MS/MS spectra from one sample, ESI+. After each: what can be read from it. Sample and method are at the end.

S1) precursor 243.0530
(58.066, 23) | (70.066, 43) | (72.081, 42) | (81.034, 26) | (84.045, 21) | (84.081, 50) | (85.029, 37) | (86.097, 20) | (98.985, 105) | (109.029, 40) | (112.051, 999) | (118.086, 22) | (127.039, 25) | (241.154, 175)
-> Tentative composition C11H12KN2O2+. Another ion of the same compound would help confirm this. RT 50 s.

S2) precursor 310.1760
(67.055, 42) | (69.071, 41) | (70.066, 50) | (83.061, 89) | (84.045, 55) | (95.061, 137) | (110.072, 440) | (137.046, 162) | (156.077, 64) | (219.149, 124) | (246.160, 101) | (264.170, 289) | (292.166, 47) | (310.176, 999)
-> Precursor loses H2O to 292.166. Main product ions: 264.170 C14H22N3O2+, 110.072 C5H8N3+. Tentative composition C15H24N3O4+. Estimated probability 0.72. RT 53 s.

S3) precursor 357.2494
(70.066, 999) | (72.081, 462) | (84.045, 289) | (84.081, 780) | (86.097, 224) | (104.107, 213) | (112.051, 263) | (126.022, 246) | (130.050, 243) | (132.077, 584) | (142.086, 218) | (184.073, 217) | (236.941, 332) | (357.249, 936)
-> Small ions: 112.051 C4H6N3O+, 84.081 C5H10N+, 84.045 C4H6NO+, 72.081 C4H10N+, 70.066 C4H8N+. Formula candidates: C17H33N4O4+ (score 0.23, explains 79%). RT 51 s.

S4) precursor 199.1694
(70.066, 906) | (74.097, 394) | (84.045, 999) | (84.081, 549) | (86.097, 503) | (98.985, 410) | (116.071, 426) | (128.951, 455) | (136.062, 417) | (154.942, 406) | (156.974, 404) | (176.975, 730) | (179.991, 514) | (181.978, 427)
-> Unassigned. RT 52 s.

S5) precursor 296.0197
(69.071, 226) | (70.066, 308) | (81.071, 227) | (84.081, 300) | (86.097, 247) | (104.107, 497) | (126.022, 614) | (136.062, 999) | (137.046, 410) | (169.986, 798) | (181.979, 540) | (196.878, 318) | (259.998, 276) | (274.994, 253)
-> Small ions: 86.097 C5H12N+, 84.081 C5H10N+, 81.071 C6H9+, 70.066 C4H8N+, 69.071 C5H9+. RT 51 s.

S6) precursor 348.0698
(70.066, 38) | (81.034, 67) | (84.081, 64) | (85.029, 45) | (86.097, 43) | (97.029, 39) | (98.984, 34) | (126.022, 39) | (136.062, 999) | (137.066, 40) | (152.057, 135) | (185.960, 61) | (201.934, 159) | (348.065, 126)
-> Assigned ions: 84.081 C5H10N+, 81.034 C5H5O+. [M+H]+ of C10H14N5O7P; probably 3'-AMP, Nc1ncnc2c1ncn2C1OC(CO)C(OP(=O)(O)O)C1O or a near isomer. Estimated probability 0.86. RT 49 s.
Candidates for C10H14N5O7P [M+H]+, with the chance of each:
- 2'-Adenylic acid, Nc1ncnc2c1ncn2C1OC(CO)C(O)C1OP(=O)(O)O: 0.30
- 3'-AMP, Nc1ncnc2c1ncn2C1OC(CO)C(OP(=O)(O)O)C1O: 0.20
- adenosine 5'-monophosphate, Nc1ncnc2c1ncn2C1OC(COP(=O)(O)O)C(O)C1O: 0.15
- Nc1ncnc2c1ncn2C1OC(CO)C2OP(O)(O)(O)OC21: 0.03
- Nc1ncnc2c1ncn2C1OC(CO)C(O)(P(=O)(O)O)C1O: 0.03
- none of these: 0.29

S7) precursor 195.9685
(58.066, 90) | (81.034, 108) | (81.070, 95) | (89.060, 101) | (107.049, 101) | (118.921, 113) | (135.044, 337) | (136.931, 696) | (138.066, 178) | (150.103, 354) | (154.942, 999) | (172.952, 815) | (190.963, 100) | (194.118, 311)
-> Likely metal adduct ion. Estimated probability 0.55. RT 49 s.

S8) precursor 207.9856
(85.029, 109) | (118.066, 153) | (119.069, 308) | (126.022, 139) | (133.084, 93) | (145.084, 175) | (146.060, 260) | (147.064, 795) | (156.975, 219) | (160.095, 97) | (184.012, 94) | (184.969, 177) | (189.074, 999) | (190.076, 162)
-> No confident match or formula. RT 49 s.

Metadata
Organism: Mus musculus
MS platform: Q Exactive
Preparation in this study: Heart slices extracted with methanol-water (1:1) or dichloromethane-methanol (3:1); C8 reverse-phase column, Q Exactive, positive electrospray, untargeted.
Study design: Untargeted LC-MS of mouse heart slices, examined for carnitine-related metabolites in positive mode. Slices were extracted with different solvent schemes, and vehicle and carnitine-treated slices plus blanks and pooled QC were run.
Run details: material: heart slices; latitude and longitude as deposited: 35.19 N, 97.44 W; method: C8 column, positive mode, Q Exactive; extract: methanol-water (1:1)
Study: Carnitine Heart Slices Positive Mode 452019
